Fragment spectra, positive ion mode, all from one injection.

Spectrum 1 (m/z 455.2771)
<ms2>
<pt mz="98.985" intensity="367" ann="H4O4P+"/>
<pt mz="109.101" intensity="72" ann="C8H13+"/>
<pt mz="123.118" intensity="60" ann="C9H15+"/>
<pt mz="135.118" intensity="81" ann="C10H15+"/>
<pt mz="145.101" intensity="94" ann="C11H13+"/>
<pt mz="147.117" intensity="76" ann="C11H15+"/>
<pt mz="155.011" intensity="1000" ann="C3H8O5P+"/>
<pt mz="159.114" intensity="62"/>
<pt mz="173.021" intensity="64"/>
<pt mz="173.132" intensity="115"/>
<pt mz="175.150" intensity="138"/>
<pt mz="185.133" intensity="89" ann="C14H17+"/>
<pt mz="187.149" intensity="65" ann="C14H19+"/>
<pt mz="189.165" intensity="152" ann="C14H21+"/>
<pt mz="201.163" intensity="71"/>
<pt mz="233.156" intensity="66" ann="C15H21O2+"/>
<pt mz="313.275" intensity="96" ann="C19H37O3+"/>
<pt mz="453.292" intensity="192"/>
</ms2>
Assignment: Tentatively the lipid LPG O-15:1 (C21H43O8P, [M+H]+). This scan alone may not settle the call. Observed at 392 s.

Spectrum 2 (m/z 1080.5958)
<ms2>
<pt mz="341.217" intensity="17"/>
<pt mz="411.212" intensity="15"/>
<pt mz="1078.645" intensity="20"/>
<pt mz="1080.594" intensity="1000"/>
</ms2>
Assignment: C56H83N9NaO9S+; most likely C56H83N9O9S as [M+Na]+. No structure assigned. Class: Carboxylic acids and derivatives. This ion alone may not settle the call. Observed at 410 s.

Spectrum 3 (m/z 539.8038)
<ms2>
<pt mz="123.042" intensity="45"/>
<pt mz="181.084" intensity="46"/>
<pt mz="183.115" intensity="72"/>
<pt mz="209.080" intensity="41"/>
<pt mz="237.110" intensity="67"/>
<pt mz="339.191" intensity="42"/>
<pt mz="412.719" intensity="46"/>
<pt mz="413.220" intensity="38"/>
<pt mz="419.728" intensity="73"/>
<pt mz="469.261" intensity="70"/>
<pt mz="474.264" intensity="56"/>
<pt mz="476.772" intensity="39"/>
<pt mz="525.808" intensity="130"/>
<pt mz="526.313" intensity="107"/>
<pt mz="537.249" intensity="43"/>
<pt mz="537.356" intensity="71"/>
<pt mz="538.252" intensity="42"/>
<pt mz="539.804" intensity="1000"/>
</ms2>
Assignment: No annotation. Observed at 425 s.

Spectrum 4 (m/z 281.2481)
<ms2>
<pt mz="67.056" intensity="213"/>
<pt mz="71.087" intensity="342" ann="C5H11+"/>
<pt mz="79.055" intensity="332" ann="C6H7+"/>
<pt mz="81.071" intensity="1000"/>
<pt mz="83.087" intensity="255" ann="C6H11+"/>
<pt mz="91.056" intensity="257"/>
<pt mz="93.071" intensity="223" ann="C7H9+"/>
<pt mz="95.086" intensity="969" ann="C7H11+"/>
<pt mz="97.103" intensity="200"/>
<pt mz="105.070" intensity="283" ann="C8H9+"/>
<pt mz="107.086" intensity="464" ann="C8H11+"/>
<pt mz="109.102" intensity="496" ann="C8H13+"/>
<pt mz="119.087" intensity="144" ann="C9H11+"/>
<pt mz="121.101" intensity="199" ann="C9H13+"/>
<pt mz="123.118" intensity="358" ann="C9H15+"/>
<pt mz="133.102" intensity="258" ann="C10H13+"/>
<pt mz="135.117" intensity="141" ann="C10H15+"/>
<pt mz="147.118" intensity="175" ann="C11H15+"/>
</ms2>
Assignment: Composition C18H33O2+; not identified further. Class: Fatty Acyls. Observed at 436 s.

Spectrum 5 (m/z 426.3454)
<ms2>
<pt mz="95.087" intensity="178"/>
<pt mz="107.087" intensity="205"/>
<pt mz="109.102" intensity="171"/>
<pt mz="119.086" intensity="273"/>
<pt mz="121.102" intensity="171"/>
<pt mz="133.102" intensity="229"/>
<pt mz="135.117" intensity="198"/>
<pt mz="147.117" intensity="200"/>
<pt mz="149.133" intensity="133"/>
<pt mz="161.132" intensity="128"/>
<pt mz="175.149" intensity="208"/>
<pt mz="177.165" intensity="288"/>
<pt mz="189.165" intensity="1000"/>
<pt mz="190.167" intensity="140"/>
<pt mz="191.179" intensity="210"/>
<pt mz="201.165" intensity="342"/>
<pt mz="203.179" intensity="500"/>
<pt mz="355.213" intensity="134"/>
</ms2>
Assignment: Composition C29H45O2+; not identified further. Class: Prenol lipids. What was isolated is the M+1 isotope of that ion. Observed at 443 s.

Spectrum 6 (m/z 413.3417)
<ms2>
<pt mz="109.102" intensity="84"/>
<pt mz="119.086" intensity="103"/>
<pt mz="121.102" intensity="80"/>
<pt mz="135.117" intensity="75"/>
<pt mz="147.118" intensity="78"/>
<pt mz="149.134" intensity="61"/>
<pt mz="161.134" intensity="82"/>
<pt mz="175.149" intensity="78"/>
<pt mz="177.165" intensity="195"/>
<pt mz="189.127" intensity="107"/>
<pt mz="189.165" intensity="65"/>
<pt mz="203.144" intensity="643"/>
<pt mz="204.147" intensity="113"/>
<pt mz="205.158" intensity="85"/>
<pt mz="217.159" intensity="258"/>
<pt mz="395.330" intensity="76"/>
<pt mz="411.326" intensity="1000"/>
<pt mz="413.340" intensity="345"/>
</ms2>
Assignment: C28H45O2+; most likely C28H44O2 as [M+H]+. No structure assigned. Observed at 448 s.

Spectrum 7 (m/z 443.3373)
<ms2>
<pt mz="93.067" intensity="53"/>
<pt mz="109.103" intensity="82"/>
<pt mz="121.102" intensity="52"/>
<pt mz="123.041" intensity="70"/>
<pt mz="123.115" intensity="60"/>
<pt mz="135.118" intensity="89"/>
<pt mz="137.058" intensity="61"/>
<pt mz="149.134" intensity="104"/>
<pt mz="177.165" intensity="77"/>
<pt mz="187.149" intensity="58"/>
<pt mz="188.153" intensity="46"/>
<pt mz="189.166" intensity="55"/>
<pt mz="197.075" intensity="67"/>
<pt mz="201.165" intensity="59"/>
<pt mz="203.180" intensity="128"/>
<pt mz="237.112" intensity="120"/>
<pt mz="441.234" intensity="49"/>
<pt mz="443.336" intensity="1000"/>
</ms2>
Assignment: Low-mass fragments fit 135.118 C10H15+, 121.102 C9H13+, 109.103 C8H13+. Observed at 456 s.

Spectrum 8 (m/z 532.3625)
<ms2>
<pt mz="121.029" intensity="1000" ann="C7H5O2+"/>
<pt mz="122.031" intensity="67"/>
<pt mz="123.042" intensity="111"/>
<pt mz="137.059" intensity="59"/>
<pt mz="160.079" intensity="52"/>
<pt mz="176.071" intensity="52" ann="C10H10NO2+"/>
<pt mz="181.087" intensity="49" ann="C10H13O3+"/>
<pt mz="188.073" intensity="74" ann="C11H10NO2+"/>
<pt mz="292.265" intensity="82" ann="C19H34NO+"/>
<pt mz="293.249" intensity="51" ann="C19H33O2+"/>
<pt mz="384.289" intensity="157"/>
<pt mz="412.284" intensity="238" ann="C23H40O6+•"/>
<pt mz="413.287" intensity="98"/>
<pt mz="430.296" intensity="205" ann="C26H40NO4+"/>
<pt mz="431.298" intensity="66"/>
<pt mz="448.307" intensity="408" ann="C26H42NO5+"/>
<pt mz="449.311" intensity="110"/>
<pt mz="532.361" intensity="490" ann="C31H50NO6+ precursor"/>
</ms2>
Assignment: Ion formula probably C31H50NO6+. Observed at 515 s.

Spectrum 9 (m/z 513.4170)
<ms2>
<pt mz="83.086" intensity="55" ann="C6H11+"/>
<pt mz="111.083" intensity="85"/>
<pt mz="123.043" intensity="207"/>
<pt mz="135.118" intensity="103" ann="C10H15+"/>
<pt mz="137.057" intensity="77"/>
<pt mz="149.135" intensity="467"/>
<pt mz="150.138" intensity="75"/>
<pt mz="159.118" intensity="143" ann="C12H15+"/>
<pt mz="167.144" intensity="463" ann="C11H19O+"/>
<pt mz="181.085" intensity="112"/>
<pt mz="195.138" intensity="116"/>
<pt mz="213.149" intensity="501" ann="C12H21O3+"/>
<pt mz="214.156" intensity="121"/>
<pt mz="231.159" intensity="1000" ann="C12H23O4+"/>
<pt mz="232.163" intensity="220"/>
<pt mz="237.110" intensity="105"/>
<pt mz="283.266" intensity="56" ann="C18H35O2+"/>
<pt mz="511.360" intensity="212"/>
</ms2>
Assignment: C30H57O6+; most likely C30H56O6 as [M+H]+. No structure assigned. Class: Fatty Acyls. Observed at 522 s.

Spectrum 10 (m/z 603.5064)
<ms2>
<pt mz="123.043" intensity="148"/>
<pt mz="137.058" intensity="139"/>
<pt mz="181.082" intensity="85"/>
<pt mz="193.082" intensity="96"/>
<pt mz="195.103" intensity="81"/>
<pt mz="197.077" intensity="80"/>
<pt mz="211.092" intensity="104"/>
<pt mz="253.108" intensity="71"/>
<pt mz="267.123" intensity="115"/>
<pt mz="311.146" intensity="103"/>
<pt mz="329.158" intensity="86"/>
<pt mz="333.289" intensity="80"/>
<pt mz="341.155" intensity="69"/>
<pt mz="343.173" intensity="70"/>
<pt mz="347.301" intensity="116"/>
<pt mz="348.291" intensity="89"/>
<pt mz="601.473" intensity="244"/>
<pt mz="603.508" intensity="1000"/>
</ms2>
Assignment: Composition C35H68N2NaO4+; not identified further. This ion alone may not settle the call. Observed at 577 s.

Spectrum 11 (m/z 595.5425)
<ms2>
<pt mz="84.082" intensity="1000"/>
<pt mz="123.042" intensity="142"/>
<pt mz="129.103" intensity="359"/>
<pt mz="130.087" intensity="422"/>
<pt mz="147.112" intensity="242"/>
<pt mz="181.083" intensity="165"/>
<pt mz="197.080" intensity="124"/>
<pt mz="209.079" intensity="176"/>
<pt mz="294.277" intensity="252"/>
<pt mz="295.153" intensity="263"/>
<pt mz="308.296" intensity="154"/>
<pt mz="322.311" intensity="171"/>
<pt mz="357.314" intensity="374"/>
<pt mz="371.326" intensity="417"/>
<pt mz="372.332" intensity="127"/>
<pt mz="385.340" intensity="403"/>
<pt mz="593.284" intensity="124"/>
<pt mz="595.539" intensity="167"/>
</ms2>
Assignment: Low-mass fragments fit 130.087 C6H12NO2+, 129.103 C6H13N2O+, 84.082 C5H10N+. Observed at 591 s.

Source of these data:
Sample origin: Diceros bicornis
Mass spectrometer: maXis
Preparation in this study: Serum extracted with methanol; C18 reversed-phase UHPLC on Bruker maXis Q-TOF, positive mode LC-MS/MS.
Sample metadata: extract: methanol; material: serum
Title: SD Zoo - Rhino serum - 2020
